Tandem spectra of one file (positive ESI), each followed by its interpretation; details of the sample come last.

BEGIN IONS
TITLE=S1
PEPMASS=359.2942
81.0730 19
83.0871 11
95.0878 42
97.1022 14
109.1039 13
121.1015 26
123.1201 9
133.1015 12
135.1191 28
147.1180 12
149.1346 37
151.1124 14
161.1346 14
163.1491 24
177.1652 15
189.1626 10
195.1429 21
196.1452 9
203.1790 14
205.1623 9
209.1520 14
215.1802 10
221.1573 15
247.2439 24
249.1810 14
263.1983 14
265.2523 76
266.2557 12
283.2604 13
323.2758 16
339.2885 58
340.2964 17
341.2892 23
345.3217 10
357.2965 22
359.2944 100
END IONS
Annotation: Best ion formula, uncertain: C24H39O2+. Elutes at 499 s.

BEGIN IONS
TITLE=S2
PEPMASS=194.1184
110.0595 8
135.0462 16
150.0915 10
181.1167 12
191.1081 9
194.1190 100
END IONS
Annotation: Best ion formula, uncertain: C11H16NO2+. This scan alone may not settle the call. Elutes at 506 s.

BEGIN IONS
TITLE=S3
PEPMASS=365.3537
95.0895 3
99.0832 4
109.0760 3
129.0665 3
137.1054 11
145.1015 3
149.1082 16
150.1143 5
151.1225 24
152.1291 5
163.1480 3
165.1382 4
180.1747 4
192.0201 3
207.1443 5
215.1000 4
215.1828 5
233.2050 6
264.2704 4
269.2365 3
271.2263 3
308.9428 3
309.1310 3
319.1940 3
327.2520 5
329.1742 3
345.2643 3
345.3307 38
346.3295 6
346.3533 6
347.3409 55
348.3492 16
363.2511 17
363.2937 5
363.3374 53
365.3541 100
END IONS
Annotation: Fragments with one fitting formula: 163.1480 C12H19+, 149.1082 C9H13N2+, 145.1015 C11H13+, 129.0665 C5H9N2O2+, 109.0760 C6H9N2+. Elutes at 502 s.

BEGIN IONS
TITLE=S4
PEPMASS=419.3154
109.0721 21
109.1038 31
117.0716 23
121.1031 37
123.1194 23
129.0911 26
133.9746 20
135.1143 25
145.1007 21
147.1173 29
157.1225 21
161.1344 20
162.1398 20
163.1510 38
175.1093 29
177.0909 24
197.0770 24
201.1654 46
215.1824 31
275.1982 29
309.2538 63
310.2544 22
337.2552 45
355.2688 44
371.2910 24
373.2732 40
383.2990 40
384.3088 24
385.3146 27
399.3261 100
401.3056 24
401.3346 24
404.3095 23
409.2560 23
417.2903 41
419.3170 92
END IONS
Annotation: Ion formula C26H43O4+; adduct and structure open. Some main peaks are unassigned, so the spectrum may be mixed. Elutes at 500 s.

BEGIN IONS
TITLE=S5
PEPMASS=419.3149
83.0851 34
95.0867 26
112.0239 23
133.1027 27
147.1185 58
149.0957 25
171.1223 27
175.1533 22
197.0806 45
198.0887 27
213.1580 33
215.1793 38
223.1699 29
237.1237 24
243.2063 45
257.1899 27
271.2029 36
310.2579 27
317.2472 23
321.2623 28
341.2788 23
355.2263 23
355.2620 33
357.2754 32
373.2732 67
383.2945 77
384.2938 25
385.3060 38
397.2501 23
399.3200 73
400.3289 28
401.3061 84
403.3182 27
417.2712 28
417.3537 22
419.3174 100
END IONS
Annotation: Ion formula C26H43O4+; adduct and structure open. Elutes at 498 s.

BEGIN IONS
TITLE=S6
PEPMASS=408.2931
81.0722 42
95.0858 27 C7H11+
107.0875 12
109.1004 8
121.1013 15 C9H13+
123.1200 18
133.1010 6 C10H13+
135.1198 25
136.0428 100 C4H10NO2S+
136.9174 7
137.1348 10
138.0370 6 C7H8NS+
145.1000 5
147.1244 6
149.1306 19
152.1522 6
155.0149 6
161.1321 11 C12H17+
163.1466 11
165.0904 8
183.0452 6
187.1071 5
195.1430 6
203.1793 7 C15H23+
205.1346 6
205.1956 7 C15H25+
217.1950 12 C16H25+
273.2547 9
345.2865 5
390.2726 6
391.2444 8
393.2324 8
393.2973 6
406.2880 9
406.3562 6
408.2901 47
END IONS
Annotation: Likely formula C24H41NO2S ([M+H]+, ion C24H42NO2S+). Likely class: Prenol lipids. This scan alone may not settle the call. (p = 0.90). Elutes at 496 s.
Ranked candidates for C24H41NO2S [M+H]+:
COC(=O)C(N)CSCC=C(C)CCC=C(C)CCC=C(C)CCC=C(C)C 34%
COC(=O)C(CS)NCC=C(C)CCC=C(C)CCC=C(C)CCC=C(C)C 4%
COC(=O)C(N)CSC(C=C(C)CCC=C(C)C)CC=C(C)CCC=C(C)C 3%
something else 59%

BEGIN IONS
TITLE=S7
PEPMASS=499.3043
98.9845 9 H4O4P+
121.1007 4 C9H13+
155.0093 19
173.0226 5
229.0507 6
327.2892 100 C20H39O3+
328.2955 16
342.3149 5
407.2571 6 C20H40O6P+ loss of C3H8O3
463.2792 12
481.2972 5
496.3051 4
497.3267 13
499.3006 8 precursor
END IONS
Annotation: Tentatively the lipid LPG 17:0 (C23H47O9P, [M+H]+). This scan alone may not settle the call. (p = 0.53). Elutes at 508 s.

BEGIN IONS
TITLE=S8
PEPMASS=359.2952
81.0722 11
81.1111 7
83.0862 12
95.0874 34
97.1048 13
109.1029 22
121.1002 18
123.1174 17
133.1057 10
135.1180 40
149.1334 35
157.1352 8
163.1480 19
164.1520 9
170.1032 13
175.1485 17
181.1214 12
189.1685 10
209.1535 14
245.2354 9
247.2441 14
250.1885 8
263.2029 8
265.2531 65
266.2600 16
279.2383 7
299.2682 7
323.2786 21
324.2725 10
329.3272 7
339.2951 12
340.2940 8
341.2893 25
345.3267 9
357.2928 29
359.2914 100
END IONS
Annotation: Tentative formulas, best first: C24H39O2+ 0.55. If C24H39O2+: fragment formulas: 265.2531 C18H33O+, 263.2029 C17H27O2+, 247.2441 C18H31+, 209.1535 C13H21O2+, 175.1485 C13H19+, 163.1480 C12H19+, 149.1334 C11H17+, 135.1180 C10H15+, 123.1174 C9H15+, 83.0862 C6H11+. Elutes at 501 s.

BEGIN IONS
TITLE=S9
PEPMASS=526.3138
88.0406 17
106.0517 19
155.0108 9 C3H8O5P+
173.0171 8
184.0737 27 C5H15NO4P+
260.0477 5
341.3056 100 C21H41O3+
342.3087 24
354.2951 7
421.2672 13
508.3061 12 C24H47NO8P+ loss of H2O
524.3702 18
526.3164 34 precursor
END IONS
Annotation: Probably LPS 18:0, C24H48NO9P, as [M+H]+. (p = 0.75). Elutes at 505 s.

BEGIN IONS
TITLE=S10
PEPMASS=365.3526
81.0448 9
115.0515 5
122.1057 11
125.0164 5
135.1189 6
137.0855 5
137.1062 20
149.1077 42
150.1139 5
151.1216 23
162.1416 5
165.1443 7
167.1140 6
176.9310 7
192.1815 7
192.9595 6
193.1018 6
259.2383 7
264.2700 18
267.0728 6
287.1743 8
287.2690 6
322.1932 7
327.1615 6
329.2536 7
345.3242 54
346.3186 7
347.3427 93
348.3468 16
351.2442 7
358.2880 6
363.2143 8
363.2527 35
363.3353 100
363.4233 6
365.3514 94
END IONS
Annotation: Precursor loses H2O to 347.3427. Fragments with one fitting formula: 149.1077 C9H13N2+, 81.0448 C4H5N2+. Elutes at 505 s.

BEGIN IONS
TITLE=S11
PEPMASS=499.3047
98.9851 5 H4O4P+
127.0382 5
155.0112 5 C3H8O5P+
229.0474 5 C6H14O7P+
327.2891 100 C20H39O3+
328.2925 12
407.2566 6 C20H40O6P+ loss of C3H8O3
443.2635 5
463.2805 9
481.2872 9
496.3289 7
497.3142 5
497.3638 6
END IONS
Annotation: Tentatively the lipid LPG 17:0 (C23H47O9P, [M+H]+). (p = 0.58). Elutes at 506 s.

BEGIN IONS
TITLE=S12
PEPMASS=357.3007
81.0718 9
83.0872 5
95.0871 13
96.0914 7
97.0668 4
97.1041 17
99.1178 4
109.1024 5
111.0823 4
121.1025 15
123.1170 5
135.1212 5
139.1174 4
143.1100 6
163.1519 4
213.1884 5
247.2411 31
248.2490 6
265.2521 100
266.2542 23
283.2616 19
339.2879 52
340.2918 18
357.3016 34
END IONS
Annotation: Ion formula C21H41O4+; adduct and structure open. This scan alone may not settle the call. Elutes at 507 s.

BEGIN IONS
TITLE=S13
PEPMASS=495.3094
95.0893 6
98.9857 41
109.1034 4
113.0620 4
116.0698 5
155.0107 100 C3H8O5P+
156.0101 7
173.0231 39
229.0464 52
247.0551 20
327.2913 47 C20H39O3+
339.2909 5 C21H39O3+
493.3065 5
495.3075 50 precursor
END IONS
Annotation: Tentatively the lipid LPG O-18:2 (C24H47O8P, [M+H]+). This scan alone may not settle the call. (p = 0.53). Elutes at 509 s.

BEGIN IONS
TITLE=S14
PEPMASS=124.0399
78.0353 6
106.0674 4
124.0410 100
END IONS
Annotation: Ion formula C6H6NO2+; adduct and structure open. This scan alone may not settle the call. Elutes at 507 s.

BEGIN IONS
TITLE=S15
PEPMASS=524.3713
109.1021 5 C8H13+
125.0006 4 C2H6O4P+
184.0735 100 C5H15NO4P+
185.0773 7
339.2953 4
341.3042 29
342.3099 5
421.2784 8
521.3442 8
524.3700 63 precursor
END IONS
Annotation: Ion formula C26H55NO7P+; adduct and structure open. Likely class: Glycerophospholipids. This scan alone may not settle the call. (p = 0.98). Elutes at 501 s.

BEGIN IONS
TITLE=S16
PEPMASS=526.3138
88.0416 12
106.0513 17
155.0099 7 C3H8O5P+
173.0193 11
184.0733 26 C5H15NO4P+
260.0517 7
341.3049 100 C21H41O3+
342.3083 20
343.3148 4
354.3027 13 C21H40NO3+
421.2700 19
506.3650 4
508.3024 12 C24H47NO8P+ loss of H2O
524.3681 14
526.3118 38 precursor
END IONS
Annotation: Tentatively the lipid LPS 18:0 (C24H48NO9P, [M+H]+). (p = 0.55). Elutes at 504 s.

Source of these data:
Sample origin: Mus musculus
Instrument: maXis
Preparation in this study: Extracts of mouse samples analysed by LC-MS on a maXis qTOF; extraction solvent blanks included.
Model: STAM
Genotype: wild type
Title: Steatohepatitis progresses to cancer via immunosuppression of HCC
